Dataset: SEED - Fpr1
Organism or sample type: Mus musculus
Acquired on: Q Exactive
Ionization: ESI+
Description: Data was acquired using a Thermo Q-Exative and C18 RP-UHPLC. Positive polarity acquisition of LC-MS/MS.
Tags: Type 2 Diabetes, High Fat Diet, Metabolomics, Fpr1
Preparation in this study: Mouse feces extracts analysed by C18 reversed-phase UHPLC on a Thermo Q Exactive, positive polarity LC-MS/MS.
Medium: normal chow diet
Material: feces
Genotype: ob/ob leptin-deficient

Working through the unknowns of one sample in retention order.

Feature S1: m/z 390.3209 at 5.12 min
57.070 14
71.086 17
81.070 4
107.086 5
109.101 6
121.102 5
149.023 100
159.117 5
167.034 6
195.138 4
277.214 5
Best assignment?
Ion C21H44NO5+, likely [M+NH4]+ of C21H40O5; structure open.

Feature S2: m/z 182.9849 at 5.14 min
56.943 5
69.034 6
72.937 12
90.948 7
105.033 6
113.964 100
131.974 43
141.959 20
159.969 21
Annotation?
Reads as inorganic or metal-containing ion.

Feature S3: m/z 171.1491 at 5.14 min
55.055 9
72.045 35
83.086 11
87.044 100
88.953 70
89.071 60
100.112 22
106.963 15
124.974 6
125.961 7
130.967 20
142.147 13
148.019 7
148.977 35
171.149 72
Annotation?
Ion C9H19N2O+, likely [M+H]+ of C9H18N2O; structure open. Much of the strong signal is not assigned to this ion.

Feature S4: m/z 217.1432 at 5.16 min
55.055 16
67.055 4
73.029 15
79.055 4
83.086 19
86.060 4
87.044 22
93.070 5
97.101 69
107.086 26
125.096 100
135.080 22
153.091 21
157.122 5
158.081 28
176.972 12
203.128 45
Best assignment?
Tentatively Dimethyl azelate, COC(=O)CCCCCCCC(=O)OC (C11H20O4, [M+H]+).
Assigned peaks: 55.055 C4H7+ | 67.055 C5H7+ | 73.029 C3H5O2+ | 79.055 C6H7+ | 83.086 C6H11+ | 87.044 C4H7O2+ | 93.070 C7H9+ | 97.101 C7H13+ | 107.086 C8H11+ | 125.096 C8H13O+ (C3H8O3 lost) | 135.080 C9H11O+ (C2H10O3 lost) | 153.091 C9H13O2+ (C2H8O2 lost) | 157.122 C9H17O2+ (C2H4O2 lost) | 203.128 C10H19O4+ (CH2 lost)
Candidates for C11H20O4 [M+H]+, with the chance of each: 0.69 Dimethyl azelate, COC(=O)CCCCCCCC(=O)OC | 0.04 10-Methoxy-10-oxodecanoic acid, COC(=O)CCCCCCCCC(=O)O | 0.27 other

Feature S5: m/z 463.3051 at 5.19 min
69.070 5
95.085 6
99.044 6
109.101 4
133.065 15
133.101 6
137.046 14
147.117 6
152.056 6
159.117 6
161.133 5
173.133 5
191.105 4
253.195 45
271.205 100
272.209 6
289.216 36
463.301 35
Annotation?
Ion C27H43O6+, likely [M+H]+ of C27H42O6; structure open.
Assigned peaks: 69.070 C5H9+ | 95.085 C7H11+ | 99.044 C5H7O2+ | 109.101 C8H13+ | 133.065 C9H9O+ | 133.101 C10H13+ | 147.117 C11H15+ | 159.117 C12H15+ | 161.133 C12H17+ | 173.133 C13H17+ | 253.195 C19H25+ | 271.205 C19H27O+ | 289.216 C19H29O2+ | 463.301 precursor

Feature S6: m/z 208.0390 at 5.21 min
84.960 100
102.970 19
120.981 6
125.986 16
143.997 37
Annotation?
Likely calcium adduct ion: CaC7H10N3O2+.

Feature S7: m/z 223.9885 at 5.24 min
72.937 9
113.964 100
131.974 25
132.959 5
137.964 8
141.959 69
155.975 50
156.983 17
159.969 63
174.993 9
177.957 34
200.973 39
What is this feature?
Reads as inorganic or metal-containing ion.

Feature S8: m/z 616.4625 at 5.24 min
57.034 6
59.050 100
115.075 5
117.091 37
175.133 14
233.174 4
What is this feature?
[M+NH4]+ of C30H62O11, probably PPG (10), CC(O)COC(C)COC(C)COC(C)COC(C)COC(C)COC(C)COC(C)COC(C)COC(C)CO. Likely class: Organooxygen compounds.
Assigned peaks: 57.034 C3H5O+ | 59.050 C3H7O+ | 115.075 C6H11O2+ | 117.091 C6H13O2+ | 175.133 C9H19O3+ | 233.174 C12H25O4+
Candidates for C30H62O11 [M+NH4]+, with the chance of each: 0.81 PPG (10), CC(O)COC(C)COC(C)COC(C)COC(C)COC(C)COC(C)COC(C)COC(C)COC(C)CO | 0.06 CC(O)COC(C)COC(C)COC(C)COC(C)COCC(C)OCC(C)OCC(C)OCC(C)OCC(C)O | 0.13 other

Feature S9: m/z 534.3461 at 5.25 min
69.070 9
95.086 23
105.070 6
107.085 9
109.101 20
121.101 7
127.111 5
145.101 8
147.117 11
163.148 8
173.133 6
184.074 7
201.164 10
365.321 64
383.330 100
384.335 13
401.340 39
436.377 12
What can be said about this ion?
The ion is C27H52NO7S+. A better scan would help confirm this.

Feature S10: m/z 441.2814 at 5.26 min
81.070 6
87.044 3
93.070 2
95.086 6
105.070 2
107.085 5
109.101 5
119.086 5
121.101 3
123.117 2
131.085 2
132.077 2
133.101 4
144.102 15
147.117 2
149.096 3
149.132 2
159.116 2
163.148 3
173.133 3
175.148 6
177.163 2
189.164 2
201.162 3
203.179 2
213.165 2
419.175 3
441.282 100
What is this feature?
Fragments with one fitting formula: 173.133 C13H17+, 163.148 C12H19+, 159.116 C12H15+, 149.132 C11H17+, 147.117 C11H15+, 133.101 C10H13+, 131.085 C10H11+, 123.117 C9H15+, 121.101 C9H13+, 119.086 C9H11+, 109.101 C8H13+, 107.085 C8H11+, 105.070 C8H9+, 95.086 C7H11+, 93.070 C7H9+, 87.044 C4H7O2+, 81.070 C6H9+.

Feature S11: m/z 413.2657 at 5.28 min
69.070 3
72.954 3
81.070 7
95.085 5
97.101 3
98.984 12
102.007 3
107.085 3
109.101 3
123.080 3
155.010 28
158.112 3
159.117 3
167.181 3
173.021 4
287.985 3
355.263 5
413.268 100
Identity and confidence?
Best ion formula, uncertain: C19H42O7P+. A better scan would help confirm this.
Assigned peaks: 69.070 C5H9+ | 81.070 C6H9+ | 95.085 C7H11+ | 97.101 C7H13+ | 98.984 H4O4P+ | 107.085 C8H11+ | 109.101 C8H13+ | 123.080 C8H11O+ | 155.010 C3H8O5P+ | 159.117 C12H15+ | 173.021 C3H10O6P+ | 413.268 precursor
Candidates for C19H41O7P [M+H]+, with the chance of each: 0.11 CCCCCCCCCCCCCCCC(O)OCC(O)COP(=O)(O)O | 0.07 (3-hexadecylperoxy-2-hydroxypropyl) dihydrogen phosphate, CCCCCCCCCCCCCCCCOOCC(O)COP(=O)(O)O | 0.03 CCCCCCCCCCCCCCC(O)COCC(O)COP(=O)(O)O (in silico) | 0.79 other

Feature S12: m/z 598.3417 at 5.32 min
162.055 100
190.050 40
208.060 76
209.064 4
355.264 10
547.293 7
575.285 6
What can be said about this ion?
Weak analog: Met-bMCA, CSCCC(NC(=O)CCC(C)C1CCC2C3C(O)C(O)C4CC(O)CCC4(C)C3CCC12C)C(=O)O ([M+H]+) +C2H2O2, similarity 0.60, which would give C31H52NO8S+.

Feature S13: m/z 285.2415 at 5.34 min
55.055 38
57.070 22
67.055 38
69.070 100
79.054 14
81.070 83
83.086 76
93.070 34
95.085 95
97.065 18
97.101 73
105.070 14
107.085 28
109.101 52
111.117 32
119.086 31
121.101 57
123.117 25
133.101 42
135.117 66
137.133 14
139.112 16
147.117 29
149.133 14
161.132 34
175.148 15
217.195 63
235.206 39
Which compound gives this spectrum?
The ion is C17H33O3+.
Assigned peaks: 55.055 C4H7+ | 57.070 C4H9+ | 67.055 C5H7+ | 69.070 C5H9+ | 79.054 C6H7+ | 81.070 C6H9+ | 83.086 C6H11+ | 93.070 C7H9+ | 95.085 C7H11+ | 97.065 C6H9O+ | 97.101 C7H13+ | 105.070 C8H9+ | 107.085 C8H11+ | 109.101 C8H13+ | 111.117 C8H15+ | 119.086 C9H11+ | 121.101 C9H13+ | 123.117 C9H15+ | 133.101 C10H13+ | 135.117 C10H15+ | 137.133 C10H17+ | 139.112 C9H15O+ | 147.117 C11H15+ | 149.133 C11H17+ | 217.195 C16H25+ (CH8O3 lost) | 235.206 C16H27O+ (CH6O2 lost)

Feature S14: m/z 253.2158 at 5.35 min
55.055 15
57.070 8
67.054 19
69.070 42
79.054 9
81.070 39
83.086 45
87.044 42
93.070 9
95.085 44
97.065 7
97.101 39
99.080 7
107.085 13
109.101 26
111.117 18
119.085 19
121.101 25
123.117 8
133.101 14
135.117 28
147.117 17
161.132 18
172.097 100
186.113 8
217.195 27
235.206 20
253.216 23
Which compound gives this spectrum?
The ion is C16H29O2+.
Assigned peaks: 55.055 C4H7+ | 57.070 C4H9+ | 67.054 C5H7+ | 69.070 C5H9+ | 79.054 C6H7+ | 81.070 C6H9+ | 83.086 C6H11+ | 87.044 C4H7O2+ | 93.070 C7H9+ | 95.085 C7H11+ | 97.065 C6H9O+ | 97.101 C7H13+ | 99.080 C6H11O+ | 107.085 C8H11+ | 109.101 C8H13+ | 111.117 C8H15+ | 119.085 C9H11+ | 121.101 C9H13+ | 123.117 C9H15+ | 133.101 C10H13+ | 135.117 C10H15+ | 217.195 C16H25+ (2 H2O lost) | 235.206 C16H27O+ (H2O lost) | 253.216 precursor

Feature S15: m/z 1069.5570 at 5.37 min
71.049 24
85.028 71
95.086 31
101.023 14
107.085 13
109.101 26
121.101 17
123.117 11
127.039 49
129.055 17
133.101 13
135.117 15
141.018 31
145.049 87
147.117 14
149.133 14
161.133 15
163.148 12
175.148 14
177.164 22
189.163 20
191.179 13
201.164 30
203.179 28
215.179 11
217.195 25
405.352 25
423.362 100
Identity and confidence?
Likely Soyasaponin bg, CC1=C(O)C(=O)CC(OC2CC(C)(C)CC3C4=CCC5C6(C)CCC(OC7OC(C(=O)O)C(O)C(O)C7OC7OC(CO)C(O)C(O)C7OC7OC(C)C(O)C(O)C7O)C(C)(CO)C6CCC5(C)C4(C)CCC23C)O1 or a close isomer (C54H84O21, [M+H]+).
Assigned peaks: 71.049 C4H7O+ | 85.028 C4H5O2+ | 95.086 C7H11+ | 101.023 C4H5O3+ | 107.085 C8H11+ | 109.101 C8H13+ | 121.101 C9H13+ | 123.117 C9H15+ | 127.039 C6H7O3+ | 129.055 C6H9O3+ | 133.101 C10H13+ | 135.117 C10H15+ | 141.018 C6H5O4+ | 145.049 C6H9O4+ | 147.117 C11H15+ | 149.133 C11H17+ | 161.133 C12H17+ | 163.148 C12H19+ | 175.148 C13H19+ | 177.164 C13H21+ | 189.163 C14H21+ | 191.179 C14H23+ | 201.164 C15H21+ | 203.179 C15H23+ | 215.179 C16H23+ | 217.195 C16H25+ | 405.352 C30H45+ | 423.362 C30H47O+
Candidates, with the chance of each: 0.21 Soyasaponin bg, CC1=C(O)C(=O)CC(OC2CC(C)(C)CC3C4=CCC5C6(C)CCC(OC7OC(C(=O)O)C(O)C(O)C7OC7OC(CO)C(O)C(O)C7OC7OC(C)C(O)C(O)C7O)C(C)(CO)C6CCC5(C)C4(C)CCC23C)O1 as [M+H]+ | 0.03 Primulic acid, CC1OC(OC2C(OC3CCC4(C)C(CCC5(C)C4CC=C4C6CC(C)(C)CCC6(CO)C(O)CC45C)C3(C)C)OC(C(=O)O)C(OC3OC(COC4OC(CO)C(O)C(O)C4O)C(O)C(O)C3O)C2O)C(O)C(O)C1O as [M+H-2H2O]+ | 0.76 other

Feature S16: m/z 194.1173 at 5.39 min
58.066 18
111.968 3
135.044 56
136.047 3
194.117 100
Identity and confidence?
Tentatively (4-carboxyphenyl)methyl-trimethylazanium, C[N+](C)(C)Cc1ccc(C(=O)O)cc1 (C11H16NO2, [M]+).
Assigned peaks: 58.066 C3H8N+ | 135.044 C8H7O2+ (C3H9N lost) | 194.117 precursor
Candidates for C11H16NO2 [M]+, with the chance of each: 0.58 (4-carboxyphenyl)methyl-trimethylazanium, C[N+](C)(C)Cc1ccc(C(=O)O)cc1 | 0.06 (3-carboxyphenyl)methyl-trimethylazanium, C[N+](C)(C)Cc1cccc(C(=O)O)c1 | 0.36 other

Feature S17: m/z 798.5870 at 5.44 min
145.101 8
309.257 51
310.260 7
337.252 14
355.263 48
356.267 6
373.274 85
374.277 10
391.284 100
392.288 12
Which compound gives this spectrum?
Likely 12-Ketolithocholic acid, CC(CCC(=O)O)C1CCC2C3CCC4CC(O)CCC4(C)C3CC(=O)C12C or a close isomer (C24H38O4, [2M+NH4]+). Likely class: Steroids and steroid derivatives. This ion alone may not settle the call.
Assigned peaks: 145.101 C11H13+ | 309.257 C23H33+ | 337.252 C24H33O+ | 355.263 C24H35O2+ | 373.274 C24H37O3+ | 391.284 C24H39O4+

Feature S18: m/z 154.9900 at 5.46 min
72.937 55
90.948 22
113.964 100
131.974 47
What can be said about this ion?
Reads as inorganic or metal-containing ion.

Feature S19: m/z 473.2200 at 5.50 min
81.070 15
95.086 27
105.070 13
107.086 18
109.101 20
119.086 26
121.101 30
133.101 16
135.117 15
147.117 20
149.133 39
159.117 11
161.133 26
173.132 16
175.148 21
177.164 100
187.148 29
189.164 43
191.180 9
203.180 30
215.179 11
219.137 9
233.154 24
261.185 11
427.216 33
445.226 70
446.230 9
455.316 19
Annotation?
Best ion formula, uncertain: C23H37O8S+.
Assigned peaks: 81.070 C6H9+ | 95.086 C7H11+ | 105.070 C8H9+ | 107.086 C8H11+ | 109.101 C8H13+ | 119.086 C9H11+ | 121.101 C9H13+ | 133.101 C10H13+ | 135.117 C10H15+ | 147.117 C11H15+ | 149.133 C11H17+ | 159.117 C12H15+ | 161.133 C12H17+ | 173.132 C13H17+ | 175.148 C13H19+ | 177.164 C13H21+ | 187.148 C14H19+ | 189.164 C14H21+ | 191.180 C14H23+ | 203.180 C15H23+ | 215.179 C16H23+ | 219.137 C14H19O2+ | 233.154 C15H21O2+ | 261.185 C17H25O2+ | 427.216 C22H35O6S+ (CH2O2 lost) | 445.226 C22H37O7S+ (CO lost)
